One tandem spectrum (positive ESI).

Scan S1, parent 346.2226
strong (>30%): 177.092 [C11H13O2+]
medium (5-30%): 74.097 [C4H12N+] 83.086 [C6H11+] 97.065 [C6H9O+] 99.044 [C5H7O2+] 101.060 [C5H9O2+] 107.049 [C7H7O+] 107.967 109.065 [C7H9O+] 109.101 [C8H13+] 113.059 [C6H9O2+] 119.086 [C9H11+] 121.102 [C9H13+] 123.080 123.117 [C9H15+] 135.044 [C8H7O2+] 137.097 [C9H13O+] 139.076 [C8H11O2+] 149.097 [C10H13O+] 165.091 [C10H13O2+] 169.086 [C9H13O3+] 178.095
Identity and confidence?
Tentative composition C17H32NO6+. Another ion of the same compound would help confirm this. Eluted at 6.3 min.

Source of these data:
Organism or sample type: Homo sapiens
MS platform: Q Exactive
Sample metadata: material: tooth crown (enamel and dentin); method: C18 LC-MS/MS positive mode DDA, Q Exactive; treatment: peroxymonosulfate bleaching
Project: phase 3 300 human teeth samples
